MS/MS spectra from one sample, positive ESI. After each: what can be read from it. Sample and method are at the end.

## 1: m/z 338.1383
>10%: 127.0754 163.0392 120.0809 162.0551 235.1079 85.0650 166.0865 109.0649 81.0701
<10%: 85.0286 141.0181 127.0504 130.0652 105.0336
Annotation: Small ions: 130.0652 C9H8N+, 127.0504 C5H7N2O2+, 120.0809 C8H10N+, 109.0649 C7H9O+, 85.0650 C5H9O+, 85.0286 C4H5O2+, 81.0701 C6H9+. Tentative formulas, best first: C12H24N3O6S+ (95% of fragment height). Observed at 1.4 min.

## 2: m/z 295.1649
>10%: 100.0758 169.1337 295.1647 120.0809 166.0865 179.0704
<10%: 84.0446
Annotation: [M+H]+ of C15H22N2O4; a weak lead is Ile-Tyr, CCC(C)C(N)C(=O)NC(Cc1ccc(O)cc1)C(=O)O or something close to it. Class: Carboxylic acids and derivatives. A better scan would help confirm this. Observed at 1.4 min.
Ranked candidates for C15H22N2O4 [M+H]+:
- 0.30 H-Leu-Tyr-OH, CC(C)CC(N)C(=O)NC(Cc1ccc(O)cc1)C(=O)O
- 0.05 Ile-Tyr, CCC(C)C(N)C(=O)NC(Cc1ccc(O)cc1)C(=O)O
- 0.05 H-Tyr-Leu-OH, CC(C)CC(NC(=O)C(N)Cc1ccc(O)cc1)C(=O)O
- 0.60 none of these
Peak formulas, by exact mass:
- 84.0446 = C4H6NO+
- 100.0758 = C5H10NO+ (C10H13NO3 lost)
- 120.0809 = C8H10N+ (C7H13NO4 lost)
- 166.0865 = C9H12NO2+ (C6H11NO2 lost)
- 169.1337 = C9H17N2O+ (C6H6O3 lost)
- 179.0704 = C10H11O3+ (C5H12N2O lost)
- 295.1647 = precursor

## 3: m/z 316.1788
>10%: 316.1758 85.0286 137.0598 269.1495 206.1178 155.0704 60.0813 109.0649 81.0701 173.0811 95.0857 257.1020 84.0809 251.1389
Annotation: Small ions: 109.0649 C7H9O+, 95.0857 C7H11+, 85.0286 C4H5O2+, 84.0809 C5H10N+, 81.0701 C6H9+, 60.0813 C3H10N+. Observed at 1.3 min.

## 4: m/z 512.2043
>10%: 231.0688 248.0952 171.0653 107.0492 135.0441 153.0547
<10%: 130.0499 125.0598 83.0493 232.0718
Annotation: Tentative composition C26H30N3O8+. Another ion of the same compound would help confirm this. Observed at 1.5 min.
Peak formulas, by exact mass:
- 83.0493 = C5H7O+
- 107.0492 = C7H7O+
- 125.0598 = C7H9O2+
- 130.0499 = C5H8NO3+
- 135.0441 = C8H7O2+
- 153.0547 = C8H9O3+
- 171.0653 = C8H11O4+
- 231.0688 = C16H9NO+•
- 248.0952 = C16H12N2O+•

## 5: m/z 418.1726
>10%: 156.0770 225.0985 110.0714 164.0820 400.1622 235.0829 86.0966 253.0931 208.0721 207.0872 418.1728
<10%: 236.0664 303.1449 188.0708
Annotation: [M+H]+ of C19H23N5O6; a weak lead is NC(CC(=O)O)C(=O)NC(Cc1cnc[nH]1)C(=O)NC(Cc1ccccc1)C(=O)O or something close to it. Observed at 1.4 min.
Ranked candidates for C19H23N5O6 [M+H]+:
- 0.26 NC(CC(=O)O)C(=O)NC(Cc1cnc[nH]1)C(=O)NC(Cc1ccccc1)C(=O)O
- 0.74 none of these
Peak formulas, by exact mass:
- 86.0966 = C5H12N+
- 110.0714 = C5H8N3+
- 156.0770 = C6H10N3O2+
- 164.0820 = C8H10N3O+
- 188.0708 = C11H10NO2+
- 208.0721 = C9H10N3O3+
- 225.0985 = C9H13N4O3+ (C10H11NO3 lost)
- 235.0829 = C10H11N4O3+ (C9H13NO3 lost)
- 236.0664 = C10H10N3O4+ (C9H14N2O2 lost)
- 253.0931 = C10H13N4O4+ (C9H11NO2 lost)
- 303.1449 = C15H19N4O3+ (C4H5NO3 lost)
- 400.1622 = C19H22N5O5+ (H2O lost)
- 418.1728 = precursor

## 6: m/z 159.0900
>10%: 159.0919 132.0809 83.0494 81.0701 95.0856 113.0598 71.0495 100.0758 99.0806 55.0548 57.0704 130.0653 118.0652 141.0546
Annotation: C10H11N2+; most likely C10H10N2 as [M+H]+. No structure assigned. Observed at 1.4 min.

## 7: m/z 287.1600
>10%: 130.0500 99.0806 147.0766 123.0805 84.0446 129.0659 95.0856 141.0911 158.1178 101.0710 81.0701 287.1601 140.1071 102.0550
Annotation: C13H23N2O5+; most likely C13H22N2O5 as [M+H]+. No structure assigned. Class: Carboxylic acids and derivatives. Observed at 1.4 min.
Peak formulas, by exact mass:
- 81.0701 = C6H9+
- 84.0446 = C4H6NO+
- 95.0856 = C7H11+ (C6H12N2O5 lost)
- 99.0806 = C6H11O+ (C7H12N2O4 lost)
- 101.0710 = C4H9N2O+ (C9H14O4 lost)
- 102.0550 = C4H8NO2+ (C9H15NO3 lost)
- 123.0805 = C8H11O+ (C5H12N2O4 lost)
- 129.0659 = C5H9N2O2+ (C8H14O3 lost)
- 130.0500 = C5H8NO3+ (C8H15NO2 lost)
- 140.1071 = C8H14NO+ (C5H9NO4 lost)
- 141.0911 = C8H13O2+ (C5H10N2O3 lost)
- 147.0766 = C5H11N2O3+ (C8H12O2 lost)
- 158.1178 = C8H16NO2+ (C5H7NO3 lost)
- 287.1601 = precursor

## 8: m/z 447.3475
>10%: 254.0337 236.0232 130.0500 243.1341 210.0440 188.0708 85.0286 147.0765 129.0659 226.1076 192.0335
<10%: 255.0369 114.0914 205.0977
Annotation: Small ions: 147.0765 C5H11N2O3+, 130.0500 C5H8NO3+, 129.0659 C5H9N2O2+, 85.0286 C4H5O2+. Observed at 1.4 min.

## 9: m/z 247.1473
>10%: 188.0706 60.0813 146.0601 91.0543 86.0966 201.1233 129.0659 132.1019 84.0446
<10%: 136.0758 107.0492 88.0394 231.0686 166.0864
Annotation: Small ions: 129.0659 C5H9N2O2+, 91.0543 C7H7+, 88.0394 C3H6NO2+, 86.0966 C5H12N+, 84.0446 C4H6NO+, 60.0813 C3H10N+. Observed at 1.4 min.

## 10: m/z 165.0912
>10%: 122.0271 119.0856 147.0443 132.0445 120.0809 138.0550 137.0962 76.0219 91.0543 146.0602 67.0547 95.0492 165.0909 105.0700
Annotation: Neutral losses: CO to 137.0962, CH2O2 to 119.0856, C2H4O2 to 105.0700. Small ions: 120.0809 C8H10N+, 119.0856 C9H11+, 105.0700 C8H9+, 95.0492 C6H7O+, 91.0543 C7H7+, 67.0547 C5H7+. Observed at 1.3 min.

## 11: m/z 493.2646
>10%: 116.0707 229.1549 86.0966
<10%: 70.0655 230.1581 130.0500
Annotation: Tentative composition C24H37N4O7+. Observed at 1.5 min.
Peak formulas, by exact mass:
- 70.0655 = C4H8N+
- 86.0966 = C5H12N+
- 116.0707 = C5H10NO2+
- 130.0500 = C5H8NO3+
- 229.1549 = C11H21N2O3+

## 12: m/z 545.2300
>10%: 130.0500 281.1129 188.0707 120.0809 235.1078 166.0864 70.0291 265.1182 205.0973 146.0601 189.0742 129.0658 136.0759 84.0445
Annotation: Small ions: 136.0759 C8H10NO+, 130.0500 C5H8NO3+, 129.0658 C5H9N2O2+, 120.0809 C8H10N+, 84.0445 C4H6NO+, 70.0291 C3H4NO+. Observed at 1.5 min.

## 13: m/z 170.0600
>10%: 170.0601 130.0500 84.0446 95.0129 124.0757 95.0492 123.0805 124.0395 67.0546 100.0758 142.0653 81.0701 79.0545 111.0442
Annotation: Tentative composition C11H8NO+. A better scan would help confirm this. Observed at 1.5 min.

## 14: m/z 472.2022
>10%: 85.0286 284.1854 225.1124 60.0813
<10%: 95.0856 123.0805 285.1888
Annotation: Tentative formulas, best first: C18H34NO13+ (86% of fragment height). Under C18H34NO13+: fragment formulas: 284.1854 C15H26NO4+, 225.1124 C12H17O4+, 123.0805 C8H11O+, 95.0856 C7H11+, 85.0286 C4H5O2+. Observed at 1.4 min.

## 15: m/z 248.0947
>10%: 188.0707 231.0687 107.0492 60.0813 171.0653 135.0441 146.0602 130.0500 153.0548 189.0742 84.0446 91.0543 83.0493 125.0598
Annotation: Ion formula C10H18NO4S+; adduct and structure open. Observed at 1.4 min.
Peak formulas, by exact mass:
- 83.0493 = C5H7O+ (C5H11NO3S lost)
- 91.0543 = C7H7+ (C3H11NO4S lost)
- 107.0492 = C7H7O+ (C3H11NO3S lost)
- 125.0598 = C7H9O2+ (C3H9NO2S lost)
- 135.0441 = C8H7O2+ (C2H11NO2S lost)
- 153.0548 = C8H9O3+ (C2H9NOS lost)
- 171.0653 = C8H11O4+ (C2H7NS lost)
- 231.0687 = C10H15O4S+ (NH3 lost)

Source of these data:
Source: Homo sapiens
Mass spectrometer: Q Exactive
Study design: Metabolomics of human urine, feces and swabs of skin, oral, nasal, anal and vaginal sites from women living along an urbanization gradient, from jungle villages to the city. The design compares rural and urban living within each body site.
Run details: clinical group: healthy; method: C18 positive ESI, Q Exactive; extract: methanol; material: urine
Data set: Amerindians UrbanizationGradient
Accession: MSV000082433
